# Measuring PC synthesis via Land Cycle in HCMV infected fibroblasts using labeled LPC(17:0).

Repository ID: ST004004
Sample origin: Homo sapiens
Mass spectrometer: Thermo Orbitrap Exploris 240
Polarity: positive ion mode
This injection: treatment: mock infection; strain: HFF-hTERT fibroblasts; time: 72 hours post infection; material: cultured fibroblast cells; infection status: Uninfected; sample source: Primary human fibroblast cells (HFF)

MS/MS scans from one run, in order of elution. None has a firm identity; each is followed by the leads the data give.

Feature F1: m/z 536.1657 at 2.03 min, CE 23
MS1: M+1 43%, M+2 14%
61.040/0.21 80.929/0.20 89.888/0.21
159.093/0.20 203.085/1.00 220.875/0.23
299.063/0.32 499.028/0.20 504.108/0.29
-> Reads as siloxane background ion. A better scan would help confirm this.

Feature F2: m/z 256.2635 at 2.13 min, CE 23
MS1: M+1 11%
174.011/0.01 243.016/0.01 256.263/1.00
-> Best ion formula, uncertain: C16H34NO+. A better scan would help confirm this.

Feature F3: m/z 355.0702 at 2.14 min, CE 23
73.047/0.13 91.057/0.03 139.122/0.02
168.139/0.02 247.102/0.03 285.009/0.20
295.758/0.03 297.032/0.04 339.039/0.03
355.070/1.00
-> Reads as siloxane background ion.

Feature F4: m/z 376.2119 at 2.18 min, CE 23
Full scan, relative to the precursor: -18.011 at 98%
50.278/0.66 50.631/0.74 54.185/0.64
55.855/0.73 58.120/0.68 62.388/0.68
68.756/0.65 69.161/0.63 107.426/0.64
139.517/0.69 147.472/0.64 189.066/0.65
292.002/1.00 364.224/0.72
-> Best ion formula, uncertain: C21H30NO5+. Some main peaks are unassigned, so the spectrum may be mixed.

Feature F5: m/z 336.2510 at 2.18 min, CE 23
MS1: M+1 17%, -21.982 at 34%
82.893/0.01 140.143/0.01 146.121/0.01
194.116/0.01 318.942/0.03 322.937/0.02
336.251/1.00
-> The ion is C18H35NNaO3+. Another ion of the same compound would help confirm this.

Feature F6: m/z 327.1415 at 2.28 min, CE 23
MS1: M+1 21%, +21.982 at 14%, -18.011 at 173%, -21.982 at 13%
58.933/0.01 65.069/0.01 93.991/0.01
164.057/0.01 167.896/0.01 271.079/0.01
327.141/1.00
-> Best ion formula, uncertain: C14H24NaO7+. A better scan would help confirm this.

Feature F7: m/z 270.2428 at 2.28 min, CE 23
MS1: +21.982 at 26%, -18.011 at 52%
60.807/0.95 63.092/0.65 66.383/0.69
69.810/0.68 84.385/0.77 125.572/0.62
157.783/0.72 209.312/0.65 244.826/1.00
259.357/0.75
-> Best ion formula, uncertain: C16H32NO2+. A better scan would help confirm this. Some main peaks are unassigned, so the spectrum may be mixed.

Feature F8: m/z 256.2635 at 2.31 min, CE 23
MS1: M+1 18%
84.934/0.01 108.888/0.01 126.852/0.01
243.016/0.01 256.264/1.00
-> Best ion formula, uncertain: C16H34NO+.

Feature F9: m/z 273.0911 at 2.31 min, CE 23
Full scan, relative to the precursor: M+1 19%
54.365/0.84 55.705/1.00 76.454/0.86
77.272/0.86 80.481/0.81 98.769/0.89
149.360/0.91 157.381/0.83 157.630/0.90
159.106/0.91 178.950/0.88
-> Best ion formula, uncertain: C19H13O2+. A better scan would help confirm this. Some main peaks are unassigned, so the spectrum may be mixed.

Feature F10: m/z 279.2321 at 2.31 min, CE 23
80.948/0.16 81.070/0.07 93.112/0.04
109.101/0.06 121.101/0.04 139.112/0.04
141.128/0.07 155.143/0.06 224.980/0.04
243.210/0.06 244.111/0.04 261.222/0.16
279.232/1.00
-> The ion is C18H31O2+. The spectrum may be mixed.
Peaks:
81.070 C6H9+
109.101 C8H13+
121.101 C9H13+
139.112 C9H15O+
141.128 C9H17O+
155.143 C10H19O+
243.210 C18H27+
261.222 C18H29O+
279.232 C18H31O2+ (precursor)

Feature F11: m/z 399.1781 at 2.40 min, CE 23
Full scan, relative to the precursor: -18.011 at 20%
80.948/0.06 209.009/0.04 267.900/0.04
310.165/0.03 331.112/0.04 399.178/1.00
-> Best ion formula, uncertain: C21H28NaO6+. A better scan would help confirm this.

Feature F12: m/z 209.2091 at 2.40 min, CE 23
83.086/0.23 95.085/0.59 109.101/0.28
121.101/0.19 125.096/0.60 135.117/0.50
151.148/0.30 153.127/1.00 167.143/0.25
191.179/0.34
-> Best ion formula, uncertain: C14H26N+. The selected precursor is its M+1 isotope peak. The spectrum may be mixed.

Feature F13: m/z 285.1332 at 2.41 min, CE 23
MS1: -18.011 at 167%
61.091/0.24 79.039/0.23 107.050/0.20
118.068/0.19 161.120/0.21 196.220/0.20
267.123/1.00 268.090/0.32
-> Best ion formula, uncertain: C14H21O6+.
Peaks:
79.039 C2H7O3+
107.050 C7H7O+
267.123 C14H19O5+

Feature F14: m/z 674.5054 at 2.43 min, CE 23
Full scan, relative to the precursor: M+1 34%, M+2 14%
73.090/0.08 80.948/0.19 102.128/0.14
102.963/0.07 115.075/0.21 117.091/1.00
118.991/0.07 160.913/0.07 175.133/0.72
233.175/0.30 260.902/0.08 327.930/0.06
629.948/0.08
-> [M+NH4]+ of C33H68O12; best candidate, uncertain: PPG (11), CC(O)COC(C)COC(C)COC(C)COC(C)COC(C)COC(C)COC(C)COC(C)COC(C)COC(C)CO. Class: Organooxygen compounds.
Peaks:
115.075 C6H11O2+
117.091 C6H13O2+
175.133 C9H19O3+
233.175 C12H25O4+
Possible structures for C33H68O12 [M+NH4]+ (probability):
PPG (11), CC(O)COC(C)COC(C)COC(C)COC(C)COC(C)COC(C)COC(C)COC(C)COC(C)COC(C)CO 0.68
something else 0.32

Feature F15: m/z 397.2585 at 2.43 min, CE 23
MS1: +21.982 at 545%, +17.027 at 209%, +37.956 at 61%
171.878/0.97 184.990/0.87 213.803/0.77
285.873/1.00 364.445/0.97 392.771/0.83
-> Best ion formula, uncertain: C22H37O6+. A better scan would help confirm this. Some main peaks are unassigned, so the spectrum may be mixed.

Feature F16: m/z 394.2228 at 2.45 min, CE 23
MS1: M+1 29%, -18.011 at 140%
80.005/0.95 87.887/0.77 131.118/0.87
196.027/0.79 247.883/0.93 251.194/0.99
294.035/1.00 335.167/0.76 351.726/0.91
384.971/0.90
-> Best ion formula, uncertain: C21H32NO6+. Another ion of the same compound would help confirm this. Some main peaks are unassigned, so the spectrum may be mixed.

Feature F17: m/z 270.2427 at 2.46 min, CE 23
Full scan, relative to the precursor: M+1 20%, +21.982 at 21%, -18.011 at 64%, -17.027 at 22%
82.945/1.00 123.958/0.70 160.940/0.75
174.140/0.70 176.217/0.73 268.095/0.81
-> Best ion formula, uncertain: C16H32NO2+. Some main peaks are unassigned, so the spectrum may be mixed.

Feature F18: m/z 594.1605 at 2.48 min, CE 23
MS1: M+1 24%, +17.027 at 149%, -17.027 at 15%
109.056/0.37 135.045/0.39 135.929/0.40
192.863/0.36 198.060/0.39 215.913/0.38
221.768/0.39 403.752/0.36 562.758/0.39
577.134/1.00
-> Best ion formula, uncertain: C30H28NO12+. A better scan would help confirm this. Some main peaks are unassigned, so the spectrum may be mixed.

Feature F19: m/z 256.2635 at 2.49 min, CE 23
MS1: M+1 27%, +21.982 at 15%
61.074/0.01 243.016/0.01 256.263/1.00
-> Best ion formula, uncertain: C16H34NO+. Another ion of the same compound would help confirm this.
